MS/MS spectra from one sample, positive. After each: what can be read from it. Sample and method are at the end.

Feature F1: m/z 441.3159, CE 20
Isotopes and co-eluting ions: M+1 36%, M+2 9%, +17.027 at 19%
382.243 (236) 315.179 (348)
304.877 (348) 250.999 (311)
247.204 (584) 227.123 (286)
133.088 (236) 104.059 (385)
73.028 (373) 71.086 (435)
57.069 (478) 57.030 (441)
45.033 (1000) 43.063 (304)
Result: Tentatively CCCCCCCCCc1ccc(OCCOCCOCCOCCOCCO)cc1 (C25H44O6, [M+H]+). A better scan would help confirm this. Confidence 0.66. Elutes at 23.5 min.
Fragment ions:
  45.033: C2H5O+
  57.069: C4H9+
  71.086: C5H11+
  73.028: C3H5O2+
  247.204: C17H27O+ loss of C8H18O5
  315.179: C16H27O6+ loss of C9H18
Possible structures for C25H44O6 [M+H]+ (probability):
  CCCCCCCCCc1ccc(OCCOCCOCCOCCOCCO)cc1 (66%)
  other (34%)

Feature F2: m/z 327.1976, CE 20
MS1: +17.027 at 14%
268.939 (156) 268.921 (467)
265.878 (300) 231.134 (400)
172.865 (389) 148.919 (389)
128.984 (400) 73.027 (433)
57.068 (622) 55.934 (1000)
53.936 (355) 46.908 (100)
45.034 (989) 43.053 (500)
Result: Fragments with one fitting formula: 73.027 C3H5O2+, 57.068 C4H9+, 45.034 C2H5O+, 43.053 C3H7+. No formula scored well. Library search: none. Elutes at 23.6 min.

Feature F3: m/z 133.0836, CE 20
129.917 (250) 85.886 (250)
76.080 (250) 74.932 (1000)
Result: The ion is C6H13O3+. A better scan would help confirm this. Much of the strong signal is not assigned to this ion. Elutes at 23.6 min.

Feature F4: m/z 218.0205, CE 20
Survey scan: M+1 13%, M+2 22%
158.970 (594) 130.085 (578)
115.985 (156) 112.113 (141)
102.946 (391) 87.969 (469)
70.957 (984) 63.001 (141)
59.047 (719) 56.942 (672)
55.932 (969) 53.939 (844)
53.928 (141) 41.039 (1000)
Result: Likely inorganic or metal-containing ion. Confidence 0.65. Elutes at 23.6 min.

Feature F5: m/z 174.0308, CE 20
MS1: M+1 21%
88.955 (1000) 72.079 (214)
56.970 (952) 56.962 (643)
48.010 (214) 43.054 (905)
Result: Fragments with one fitting formula: 43.054 C3H7+. No formula scored well. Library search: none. Elutes at 23.6 min.

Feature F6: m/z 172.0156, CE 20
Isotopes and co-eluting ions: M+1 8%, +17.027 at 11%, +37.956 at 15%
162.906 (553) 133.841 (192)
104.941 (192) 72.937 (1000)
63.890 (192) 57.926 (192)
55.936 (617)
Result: Likely inorganic or metal-containing ion. Confidence 0.65. Elutes at 23.6 min.

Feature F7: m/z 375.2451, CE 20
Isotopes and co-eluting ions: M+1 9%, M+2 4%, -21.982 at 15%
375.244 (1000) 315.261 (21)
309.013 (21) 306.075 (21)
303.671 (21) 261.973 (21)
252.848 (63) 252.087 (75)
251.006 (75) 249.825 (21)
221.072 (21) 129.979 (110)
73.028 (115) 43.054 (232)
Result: Fragments with one fitting formula: 73.028 C3H5O2+, 43.054 C3H7+. No formula scored well. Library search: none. Elutes at 23.6 min.

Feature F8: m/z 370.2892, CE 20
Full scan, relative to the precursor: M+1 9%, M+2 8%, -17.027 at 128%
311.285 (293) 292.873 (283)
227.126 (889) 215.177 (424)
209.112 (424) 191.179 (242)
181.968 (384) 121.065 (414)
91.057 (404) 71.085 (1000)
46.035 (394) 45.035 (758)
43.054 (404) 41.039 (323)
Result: Ion formula probably C21H40NO4+. This spectrum alone may not be enough to confirm it. Confidence 0.68. Elutes at 23.8 min.
Fragment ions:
  41.039: C3H5+
  43.054: C3H7+
  45.035: C2H5O+
  71.085: C5H11+
  121.065: C8H9O+
  191.179: C14H23+ loss of C7H17NO4
  227.126: C12H19O4+ loss of C9H21N

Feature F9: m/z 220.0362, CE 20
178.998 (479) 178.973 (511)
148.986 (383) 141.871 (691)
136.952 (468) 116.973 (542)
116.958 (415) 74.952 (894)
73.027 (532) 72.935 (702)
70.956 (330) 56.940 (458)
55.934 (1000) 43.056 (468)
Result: Likely inorganic or metal-containing ion. Confidence 0.65. Elutes at 23.8 min.

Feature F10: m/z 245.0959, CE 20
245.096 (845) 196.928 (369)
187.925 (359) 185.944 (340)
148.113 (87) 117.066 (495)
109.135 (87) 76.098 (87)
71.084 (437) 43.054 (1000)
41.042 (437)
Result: Fragments with one fitting formula: 71.084 C5H11+, 43.054 C3H7+. No formula scored well. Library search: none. The spectrum may be mixed. Elutes at 23.8 min.

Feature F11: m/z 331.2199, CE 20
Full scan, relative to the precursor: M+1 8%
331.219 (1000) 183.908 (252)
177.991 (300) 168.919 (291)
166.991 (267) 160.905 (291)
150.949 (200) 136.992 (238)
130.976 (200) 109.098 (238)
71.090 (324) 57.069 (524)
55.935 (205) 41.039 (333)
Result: Fragments with one fitting formula: 57.069 C4H9+, 41.039 C3H5+. No formula scored well. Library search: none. Elutes at 23.8 min.

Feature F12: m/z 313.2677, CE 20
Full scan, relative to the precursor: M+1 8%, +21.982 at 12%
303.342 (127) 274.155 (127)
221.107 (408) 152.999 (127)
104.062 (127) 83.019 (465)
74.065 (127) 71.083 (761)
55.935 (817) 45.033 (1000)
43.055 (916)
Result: Ion formula probably C19H37O3+. A better scan would help confirm this. Confidence 0.83. Elutes at 23.8 min.
Fragment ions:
  43.055: C3H7+
  45.033: C2H5O+
  71.083: C5H11+

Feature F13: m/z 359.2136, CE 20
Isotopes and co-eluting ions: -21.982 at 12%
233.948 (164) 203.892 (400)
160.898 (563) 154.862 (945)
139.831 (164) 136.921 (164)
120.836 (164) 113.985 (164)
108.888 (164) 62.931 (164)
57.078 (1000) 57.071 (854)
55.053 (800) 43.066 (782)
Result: Fragments with one fitting formula: 57.071 C4H9+, 55.053 C4H7+. No formula scored well. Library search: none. Elutes at 23.8 min.

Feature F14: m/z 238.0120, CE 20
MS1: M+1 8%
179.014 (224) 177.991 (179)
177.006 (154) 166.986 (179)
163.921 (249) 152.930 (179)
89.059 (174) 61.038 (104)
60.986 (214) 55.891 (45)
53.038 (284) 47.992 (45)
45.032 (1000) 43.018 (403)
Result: Precursor loses C2H4O2 to 177.991. Fragments with one fitting formula: 89.059 C4H9O2+, 45.032 C2H5O+, 43.018 C2H3O+. Often a marker: 89.059 (polyethylene glycol unit); isomers are possible. No formula scored well. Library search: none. Elutes at 23.8 min.

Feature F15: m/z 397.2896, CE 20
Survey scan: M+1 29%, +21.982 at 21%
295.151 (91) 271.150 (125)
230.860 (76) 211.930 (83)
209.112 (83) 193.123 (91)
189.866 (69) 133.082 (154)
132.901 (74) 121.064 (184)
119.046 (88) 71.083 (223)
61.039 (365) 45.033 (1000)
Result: Fragments with one fitting formula: 45.033 C2H5O+. No formula scored well. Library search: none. Elutes at 23.9 min.

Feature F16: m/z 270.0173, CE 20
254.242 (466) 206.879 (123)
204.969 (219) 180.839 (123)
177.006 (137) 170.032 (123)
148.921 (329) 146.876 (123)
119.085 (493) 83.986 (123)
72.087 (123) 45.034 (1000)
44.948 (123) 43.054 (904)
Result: Fragments with one fitting formula: 45.034 C2H5O+, 43.054 C3H7+. No formula scored well. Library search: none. Elutes at 23.9 min.

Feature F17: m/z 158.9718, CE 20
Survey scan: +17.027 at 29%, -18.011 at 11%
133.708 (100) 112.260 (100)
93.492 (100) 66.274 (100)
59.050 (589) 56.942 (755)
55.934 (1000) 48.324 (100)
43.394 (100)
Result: Likely inorganic or metal-containing ion. A better scan would help confirm this. Confidence 0.78. Elutes at 23.9 min.

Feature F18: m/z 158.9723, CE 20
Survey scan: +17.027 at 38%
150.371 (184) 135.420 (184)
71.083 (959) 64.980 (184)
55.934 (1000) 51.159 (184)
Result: Probably not a sample metabolite as such: iron adduct ion, FeC4H7O3+. A better scan would help confirm this. Confidence 0.90. Elutes at 24.0 min.

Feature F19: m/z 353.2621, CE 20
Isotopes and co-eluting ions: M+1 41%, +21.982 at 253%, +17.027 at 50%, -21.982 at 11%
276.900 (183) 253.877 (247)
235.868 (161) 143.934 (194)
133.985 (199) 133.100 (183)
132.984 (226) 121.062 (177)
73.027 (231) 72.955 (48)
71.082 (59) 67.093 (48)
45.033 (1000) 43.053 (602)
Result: Fragments with one fitting formula: 73.027 C3H5O2+, 45.033 C2H5O+, 43.053 C3H7+. No formula scored well. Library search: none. Elutes at 24.1 min.

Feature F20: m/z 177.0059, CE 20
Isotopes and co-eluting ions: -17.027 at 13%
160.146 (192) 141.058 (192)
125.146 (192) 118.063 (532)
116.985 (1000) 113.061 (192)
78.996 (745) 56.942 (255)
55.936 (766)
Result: Precursor loses C2H4O2 to 116.985. No formula scored well. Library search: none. Elutes at 24.1 min.

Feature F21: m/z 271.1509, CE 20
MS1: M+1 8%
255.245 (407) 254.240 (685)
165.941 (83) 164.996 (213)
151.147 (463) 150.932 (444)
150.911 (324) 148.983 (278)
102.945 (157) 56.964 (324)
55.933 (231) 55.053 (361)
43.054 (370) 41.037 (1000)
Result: Fragments with one fitting formula: 55.053 C4H7+, 43.054 C3H7+, 41.037 C3H5+. No formula scored well. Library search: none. Elutes at 24.1 min.

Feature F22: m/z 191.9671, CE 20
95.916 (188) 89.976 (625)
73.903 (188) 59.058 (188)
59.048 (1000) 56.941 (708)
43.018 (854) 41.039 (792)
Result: Fragments with one fitting formula: 43.018 C2H3O+. No formula scored well. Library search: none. Elutes at 24.1 min.

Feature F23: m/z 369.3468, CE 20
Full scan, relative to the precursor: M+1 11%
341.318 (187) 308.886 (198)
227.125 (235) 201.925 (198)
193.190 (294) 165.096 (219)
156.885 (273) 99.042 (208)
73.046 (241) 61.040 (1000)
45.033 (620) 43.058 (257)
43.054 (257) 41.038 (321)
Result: Precursor loses C2H4 to 341.318. Fragments with one fitting formula: 45.033 C2H5O+, 43.054 C3H7+, 41.038 C3H5+. Ranked ion formulas (unconfirmed): C22H45N2O2+ (42% of fragment height). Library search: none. Elutes at 24.2 min.

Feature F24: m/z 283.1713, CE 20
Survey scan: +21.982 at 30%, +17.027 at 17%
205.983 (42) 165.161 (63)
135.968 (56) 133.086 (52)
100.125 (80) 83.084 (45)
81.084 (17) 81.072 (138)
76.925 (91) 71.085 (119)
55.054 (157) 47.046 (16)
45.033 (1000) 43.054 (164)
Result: Fragments with one fitting formula: 71.085 C5H11+, 55.054 C4H7+, 45.033 C2H5O+, 43.054 C3H7+. Ranked ion formulas (unconfirmed): C16H27O2S+ (57% of fragment height); C12H27O7+ (56% of fragment height). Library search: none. Elutes at 24.2 min.

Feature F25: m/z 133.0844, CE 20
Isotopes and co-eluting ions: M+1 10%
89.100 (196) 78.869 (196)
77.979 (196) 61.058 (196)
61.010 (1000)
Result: Ion formula probably C6H13O3+. Much of the strong signal is not assigned to this ion. Elutes at 24.2 min.

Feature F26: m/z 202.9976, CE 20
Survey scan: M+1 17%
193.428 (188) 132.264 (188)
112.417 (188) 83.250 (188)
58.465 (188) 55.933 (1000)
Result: Likely inorganic or metal-containing ion. A better scan would help confirm this. Confidence 0.78. Elutes at 24.2 min.

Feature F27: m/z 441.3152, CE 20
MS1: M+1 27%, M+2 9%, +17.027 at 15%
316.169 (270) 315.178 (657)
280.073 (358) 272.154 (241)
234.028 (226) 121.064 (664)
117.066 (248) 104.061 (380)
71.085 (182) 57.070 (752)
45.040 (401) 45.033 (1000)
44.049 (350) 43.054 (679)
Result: Fragments with one fitting formula: 71.085 C5H11+, 57.070 C4H9+, 45.033 C2H5O+, 44.049 C2H6N+, 43.054 C3H7+. No formula scored well. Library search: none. Elutes at 24.2 min.

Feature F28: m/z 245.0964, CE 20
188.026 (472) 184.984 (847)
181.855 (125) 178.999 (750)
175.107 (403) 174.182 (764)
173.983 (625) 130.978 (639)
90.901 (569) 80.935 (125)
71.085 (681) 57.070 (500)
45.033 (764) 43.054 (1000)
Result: Fragments with one fitting formula: 71.085 C5H11+, 57.070 C4H9+, 45.033 C2H5O+, 43.054 C3H7+. No formula scored well. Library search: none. The spectrum may be mixed. Elutes at 24.2 min.

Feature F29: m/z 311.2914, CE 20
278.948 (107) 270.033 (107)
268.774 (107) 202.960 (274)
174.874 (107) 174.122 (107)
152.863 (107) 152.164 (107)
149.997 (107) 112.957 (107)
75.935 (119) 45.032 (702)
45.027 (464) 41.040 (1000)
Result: Fragments with one fitting formula: 45.032 C2H5O+, 41.040 C3H5+. No formula scored well. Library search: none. Elutes at 24.2 min.

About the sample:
Organism or sample type: Homo sapiens
MS platform: Bruker TIMS tof MS
Material: urine
Extract: FASP filtrate
Sample metadata: factor: Metabolite peak Area; sample source: Urine; chromatography: Reversed phase; Bruker Intensity Solo 1.8 C18-2 (2.1 × 100 mm 1.8 μm 90 Å)
Dataset: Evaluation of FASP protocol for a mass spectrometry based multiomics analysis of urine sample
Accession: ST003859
